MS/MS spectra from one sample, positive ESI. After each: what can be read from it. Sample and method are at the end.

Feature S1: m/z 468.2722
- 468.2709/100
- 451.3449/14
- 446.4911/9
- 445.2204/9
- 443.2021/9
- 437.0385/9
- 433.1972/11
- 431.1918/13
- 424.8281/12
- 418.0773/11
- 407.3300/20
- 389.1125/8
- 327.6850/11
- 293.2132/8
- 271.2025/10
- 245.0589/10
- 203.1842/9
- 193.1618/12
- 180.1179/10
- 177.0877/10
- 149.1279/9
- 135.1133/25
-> Tentative composition C26H39NNaO5+. Another ion of the same compound would help confirm this. RT 4.5 min.

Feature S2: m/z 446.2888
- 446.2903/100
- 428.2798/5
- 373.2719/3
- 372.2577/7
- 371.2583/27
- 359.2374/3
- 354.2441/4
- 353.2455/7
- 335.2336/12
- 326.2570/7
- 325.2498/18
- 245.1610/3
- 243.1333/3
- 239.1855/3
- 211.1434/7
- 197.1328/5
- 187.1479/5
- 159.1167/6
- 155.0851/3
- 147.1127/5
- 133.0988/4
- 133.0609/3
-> Tentative composition C26H40NO5+. Likely class: Steroids and steroid derivatives. (p = 0.80). RT 4.5 min.
Peaks:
155.0851 C12H11+
159.1167 C12H15+
187.1479 C14H19+
197.1328 C15H17+
325.2498 C23H33O+ loss of C3H7NO4
353.2455 C24H33O2+ loss of C2H7NO3
354.2441 C23H32NO2+ loss of C3H8O3
371.2583 C24H35O3+ loss of C2H5NO2
373.2719 C24H37O3+ loss of C2H3NO2
428.2798 C26H38NO4+ loss of H2O
446.2903 precursor

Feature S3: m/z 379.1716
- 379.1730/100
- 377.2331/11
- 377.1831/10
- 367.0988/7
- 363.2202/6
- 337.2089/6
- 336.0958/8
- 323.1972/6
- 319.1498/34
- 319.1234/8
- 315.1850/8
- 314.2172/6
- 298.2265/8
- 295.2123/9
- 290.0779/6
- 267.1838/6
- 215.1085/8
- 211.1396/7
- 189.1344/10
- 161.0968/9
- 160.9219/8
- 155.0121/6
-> Tentative composition C18H28NaO7+. This scan alone may not settle the call. RT 4.5 min.

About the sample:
Source: Homo sapiens
MS platform: maXis
Study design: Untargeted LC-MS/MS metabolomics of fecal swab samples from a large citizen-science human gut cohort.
Clinical group: unhealthy (not otherwise specified)
Material: feces
Extract: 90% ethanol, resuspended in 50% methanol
Study: AmericanGut3K dataset
